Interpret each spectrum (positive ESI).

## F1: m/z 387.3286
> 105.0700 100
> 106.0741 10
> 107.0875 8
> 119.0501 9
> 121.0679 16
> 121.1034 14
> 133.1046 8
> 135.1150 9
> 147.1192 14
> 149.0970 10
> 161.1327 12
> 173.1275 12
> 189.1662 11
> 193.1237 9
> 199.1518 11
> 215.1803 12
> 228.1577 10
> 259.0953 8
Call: Ion formula probably C26H43O2+. It comes off at 4.8 min.
Peak formulas, by exact mass: 105.0700 C8H9+; 119.0501 C8H7O+; 149.0970 C10H13O+; 161.1327 C12H17+; 215.1803 C16H23+ (C10H20O2 lost)

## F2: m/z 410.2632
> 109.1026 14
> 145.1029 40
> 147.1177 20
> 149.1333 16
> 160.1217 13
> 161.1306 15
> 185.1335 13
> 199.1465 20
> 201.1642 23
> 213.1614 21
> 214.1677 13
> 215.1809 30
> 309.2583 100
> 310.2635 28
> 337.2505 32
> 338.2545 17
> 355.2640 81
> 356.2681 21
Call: Low-mass fragments fit 149.1333 C11H17+, 147.1177 C11H15+. Formula: undetermined. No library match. It comes off at 5.5 min.

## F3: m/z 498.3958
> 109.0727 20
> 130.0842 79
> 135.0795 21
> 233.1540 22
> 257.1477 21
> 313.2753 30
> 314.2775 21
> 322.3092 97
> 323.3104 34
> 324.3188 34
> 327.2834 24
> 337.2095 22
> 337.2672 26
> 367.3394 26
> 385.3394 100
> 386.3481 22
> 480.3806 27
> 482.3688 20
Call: Losses from the precursor: H2O to 480.3806. Formula: undetermined. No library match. It comes off at 6.4 min.

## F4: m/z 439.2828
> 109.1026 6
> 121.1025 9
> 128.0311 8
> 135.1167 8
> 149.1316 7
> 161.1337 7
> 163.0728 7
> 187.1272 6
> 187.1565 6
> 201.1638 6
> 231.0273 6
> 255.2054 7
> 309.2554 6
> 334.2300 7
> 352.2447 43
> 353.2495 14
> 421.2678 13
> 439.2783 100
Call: Ion formula probably C21H40N2NaO6+. Another ion of the same compound would help confirm this. It comes off at 6.6 min.

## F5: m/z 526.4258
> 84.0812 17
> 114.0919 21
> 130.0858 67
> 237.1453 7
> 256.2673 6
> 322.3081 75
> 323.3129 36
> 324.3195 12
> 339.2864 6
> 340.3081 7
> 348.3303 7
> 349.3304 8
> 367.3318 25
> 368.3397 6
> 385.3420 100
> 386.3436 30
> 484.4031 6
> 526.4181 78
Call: Low-mass fragments fit 114.0919 C6H12NO+, 84.0812 C5H10N+. Formula: undetermined. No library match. It comes off at 6.9 min.

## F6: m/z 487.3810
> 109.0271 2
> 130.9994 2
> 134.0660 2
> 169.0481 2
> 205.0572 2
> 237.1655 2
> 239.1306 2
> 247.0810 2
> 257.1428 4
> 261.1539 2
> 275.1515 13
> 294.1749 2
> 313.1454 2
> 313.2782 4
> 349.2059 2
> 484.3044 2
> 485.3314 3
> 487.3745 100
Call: Formula: undetermined. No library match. It comes off at 6.9 min.

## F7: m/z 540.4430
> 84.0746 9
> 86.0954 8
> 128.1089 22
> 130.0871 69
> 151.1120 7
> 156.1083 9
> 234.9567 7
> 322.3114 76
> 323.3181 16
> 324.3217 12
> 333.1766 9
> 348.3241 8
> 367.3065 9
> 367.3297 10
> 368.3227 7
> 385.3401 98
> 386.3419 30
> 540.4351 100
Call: Low-mass fragments fit 151.1120 C10H15O+, 130.0871 C6H12NO2+. Formula: undetermined. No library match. It comes off at 7.2 min.

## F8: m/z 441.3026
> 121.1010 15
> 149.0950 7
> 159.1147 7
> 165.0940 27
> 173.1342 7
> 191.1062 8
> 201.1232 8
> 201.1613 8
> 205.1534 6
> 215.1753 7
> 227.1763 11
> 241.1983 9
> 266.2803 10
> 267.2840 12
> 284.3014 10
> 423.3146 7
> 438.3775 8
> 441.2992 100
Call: Low-mass fragments fit 121.1010 C9H13+. Formula: undetermined. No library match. It comes off at 7.5 min.

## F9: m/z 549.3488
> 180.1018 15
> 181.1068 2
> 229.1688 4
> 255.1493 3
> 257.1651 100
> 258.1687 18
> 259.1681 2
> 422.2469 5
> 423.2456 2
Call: Ranked ion formulas (unconfirmed): C32H45N4O4+ (score 0.11, explains 100%). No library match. It comes off at 8.3 min.

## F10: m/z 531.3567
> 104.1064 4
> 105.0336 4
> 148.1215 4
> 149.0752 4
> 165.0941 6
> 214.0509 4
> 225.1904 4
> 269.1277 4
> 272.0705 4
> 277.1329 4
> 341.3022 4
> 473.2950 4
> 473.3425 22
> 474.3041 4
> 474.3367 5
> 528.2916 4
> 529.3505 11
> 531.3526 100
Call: Low-mass fragments fit 104.1064 C5H14NO+. Formula: undetermined. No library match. It comes off at 9.0 min.

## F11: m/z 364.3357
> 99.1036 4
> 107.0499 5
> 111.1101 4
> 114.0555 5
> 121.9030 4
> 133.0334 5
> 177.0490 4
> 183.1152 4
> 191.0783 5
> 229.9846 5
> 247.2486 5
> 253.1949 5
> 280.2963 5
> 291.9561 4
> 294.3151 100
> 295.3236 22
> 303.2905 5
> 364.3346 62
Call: Ion formula probably C22H42N3O+. A better scan would help confirm this. It comes off at 9.1 min.
Peak formulas, by exact mass: 107.0499 C7H7O+; 294.3151 C20H40N+ (C2H2N2O lost)

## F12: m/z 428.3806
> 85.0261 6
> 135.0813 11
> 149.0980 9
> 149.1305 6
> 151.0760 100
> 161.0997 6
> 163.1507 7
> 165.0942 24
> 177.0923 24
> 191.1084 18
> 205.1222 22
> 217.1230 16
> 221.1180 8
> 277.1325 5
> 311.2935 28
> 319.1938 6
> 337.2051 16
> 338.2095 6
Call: Low-mass fragments fit 135.0813 C9H11O+. Formula: undetermined. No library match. It comes off at 9.7 min.

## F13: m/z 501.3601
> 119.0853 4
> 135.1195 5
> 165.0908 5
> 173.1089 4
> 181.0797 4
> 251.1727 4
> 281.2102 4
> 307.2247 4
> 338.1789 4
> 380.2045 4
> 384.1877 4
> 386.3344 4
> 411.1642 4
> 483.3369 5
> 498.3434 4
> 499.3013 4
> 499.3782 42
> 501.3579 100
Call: Low-mass fragments fit 119.0853 C9H11+. Formula: undetermined. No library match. It comes off at 10.0 min.

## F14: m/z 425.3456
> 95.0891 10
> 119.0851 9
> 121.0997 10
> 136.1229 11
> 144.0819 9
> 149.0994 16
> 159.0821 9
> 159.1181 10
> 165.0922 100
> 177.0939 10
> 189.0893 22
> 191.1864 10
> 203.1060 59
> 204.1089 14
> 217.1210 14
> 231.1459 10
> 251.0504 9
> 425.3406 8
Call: Ion C29H45O2+, likely [M+H]+ of C29H44O2; structure open. It comes off at 10.0 min.

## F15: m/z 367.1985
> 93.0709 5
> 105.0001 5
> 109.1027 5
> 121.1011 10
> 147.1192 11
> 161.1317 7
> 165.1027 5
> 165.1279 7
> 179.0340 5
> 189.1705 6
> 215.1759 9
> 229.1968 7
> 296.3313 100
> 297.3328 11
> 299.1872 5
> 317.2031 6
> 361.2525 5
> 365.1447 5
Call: Low-mass fragments fit 165.1279 C11H17O+, 121.1011 C9H13+. Formula: undetermined. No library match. It comes off at 10.5 min.

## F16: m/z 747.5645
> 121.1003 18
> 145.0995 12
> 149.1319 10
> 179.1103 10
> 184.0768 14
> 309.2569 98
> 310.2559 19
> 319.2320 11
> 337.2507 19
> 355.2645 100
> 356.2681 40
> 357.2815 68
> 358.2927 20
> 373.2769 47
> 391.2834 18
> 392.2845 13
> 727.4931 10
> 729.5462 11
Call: Ion formula probably C48H75O6+. Another ion of the same compound would help confirm this. It comes off at 11.8 min.

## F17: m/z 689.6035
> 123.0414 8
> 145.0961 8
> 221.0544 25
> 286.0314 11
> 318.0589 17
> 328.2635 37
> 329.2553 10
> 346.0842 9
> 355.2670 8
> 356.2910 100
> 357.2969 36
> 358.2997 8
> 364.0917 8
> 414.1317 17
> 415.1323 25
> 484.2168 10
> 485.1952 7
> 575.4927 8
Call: Formula: undetermined. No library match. It comes off at 12.1 min.

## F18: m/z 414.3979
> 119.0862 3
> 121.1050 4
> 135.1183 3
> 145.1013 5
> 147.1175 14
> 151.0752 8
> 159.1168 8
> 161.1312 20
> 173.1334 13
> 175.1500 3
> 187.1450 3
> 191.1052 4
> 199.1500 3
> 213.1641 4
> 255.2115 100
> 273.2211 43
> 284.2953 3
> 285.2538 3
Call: Low-mass fragments fit 173.1334 C13H17+, 159.1168 C12H15+, 147.1175 C11H15+. Formula: undetermined. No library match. It comes off at 12.1 min.

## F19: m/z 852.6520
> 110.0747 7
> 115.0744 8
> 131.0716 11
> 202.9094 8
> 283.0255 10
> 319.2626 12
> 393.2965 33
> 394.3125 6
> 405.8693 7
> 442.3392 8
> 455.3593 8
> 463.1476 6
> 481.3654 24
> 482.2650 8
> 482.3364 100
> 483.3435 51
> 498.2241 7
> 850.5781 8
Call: Formula: undetermined. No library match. It comes off at 12.3 min.

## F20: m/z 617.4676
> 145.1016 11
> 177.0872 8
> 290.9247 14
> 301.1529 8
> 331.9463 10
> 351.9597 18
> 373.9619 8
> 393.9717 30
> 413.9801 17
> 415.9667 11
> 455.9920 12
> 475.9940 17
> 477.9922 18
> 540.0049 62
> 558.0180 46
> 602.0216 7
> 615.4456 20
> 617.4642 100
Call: Low-mass fragments fit 145.1016 C11H13+. Formula: undetermined. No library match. It comes off at 12.4 min.

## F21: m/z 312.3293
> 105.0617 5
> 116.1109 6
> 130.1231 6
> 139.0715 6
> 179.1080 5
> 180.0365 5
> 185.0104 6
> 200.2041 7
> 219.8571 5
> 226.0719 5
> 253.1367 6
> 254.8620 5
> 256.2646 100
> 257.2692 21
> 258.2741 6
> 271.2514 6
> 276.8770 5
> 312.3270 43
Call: Ion C20H42NO+, likely [M+H]+ of C20H41NO; structure open. It comes off at 12.6 min.
Peak formulas, by exact mass: 130.1231 C7H16NO+ (C13H26 lost); 256.2646 C16H34NO+ (C4H8 lost); 312.3270 precursor
Ranked candidates for C20H41NO [M+H]+: N-butylhexadecanamide, CCCCCCCCCCCCCCCC(=O)NCCCC (0.14); N-octyldodecanamide, CCCCCCCCCCCC(=O)NCCCCCCCC (0.04); something else (0.82)

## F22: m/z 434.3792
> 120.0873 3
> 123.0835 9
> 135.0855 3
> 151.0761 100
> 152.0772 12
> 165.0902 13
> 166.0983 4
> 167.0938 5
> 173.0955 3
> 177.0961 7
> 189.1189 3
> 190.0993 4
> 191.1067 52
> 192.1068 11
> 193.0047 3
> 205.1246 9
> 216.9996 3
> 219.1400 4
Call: Low-mass fragments fit 151.0761 C9H11O2+. Ranked ion formulas (unconfirmed): C24H53NO3P+ (score 0.10, explains 45%). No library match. It comes off at 13.0 min.

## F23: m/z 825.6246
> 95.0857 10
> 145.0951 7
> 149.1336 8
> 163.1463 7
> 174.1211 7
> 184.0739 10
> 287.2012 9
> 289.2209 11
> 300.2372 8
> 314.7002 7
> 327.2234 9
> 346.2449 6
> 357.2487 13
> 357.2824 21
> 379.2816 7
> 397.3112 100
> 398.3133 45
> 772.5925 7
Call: Low-mass fragments fit 149.1336 C11H17+, 95.0857 C7H11+. Formula: undetermined. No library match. It comes off at 13.1 min.

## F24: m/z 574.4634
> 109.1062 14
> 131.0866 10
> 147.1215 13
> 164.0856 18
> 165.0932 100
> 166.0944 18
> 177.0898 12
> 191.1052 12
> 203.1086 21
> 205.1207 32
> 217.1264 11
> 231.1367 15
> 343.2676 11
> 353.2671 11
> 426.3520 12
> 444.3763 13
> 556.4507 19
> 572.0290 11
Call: Losses from the precursor: H2O to 556.4507. Low-mass fragments fit 131.0866 C10H11+. Formula: undetermined. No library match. It comes off at 14.2 min.

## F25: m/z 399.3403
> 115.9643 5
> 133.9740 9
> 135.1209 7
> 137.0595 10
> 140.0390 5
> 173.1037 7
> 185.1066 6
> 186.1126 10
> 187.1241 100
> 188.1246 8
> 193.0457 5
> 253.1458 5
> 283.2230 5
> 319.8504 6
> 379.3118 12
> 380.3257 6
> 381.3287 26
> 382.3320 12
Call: Ion formula probably C26H43N2O+. It comes off at 14.2 min.
Peak formulas, by exact mass: 187.1241 C12H15N2+; 381.3287 C26H41N2+ (H2O lost)
Ranked candidates for C26H42N2O [M+H]+: 1-(1-hydroxytetradecyl)-4-phenylpiperidine-4-carbonitrile, CCCCCCCCCCCCCC(O)N1CCC(C#N)(c2ccccc2)CC1 (0.19); something else (0.81)

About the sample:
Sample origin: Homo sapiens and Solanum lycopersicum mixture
MS platform: maXis
Study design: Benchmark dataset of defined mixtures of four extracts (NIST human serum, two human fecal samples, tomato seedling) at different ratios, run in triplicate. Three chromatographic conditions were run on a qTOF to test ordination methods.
Run details: material: mixture of human serum (NIST SRM 1950), human fecal extracts and tomato seedling extract; serum percent: 0; extract: 70/30 methanol/water, SPE Oasis HLB
Data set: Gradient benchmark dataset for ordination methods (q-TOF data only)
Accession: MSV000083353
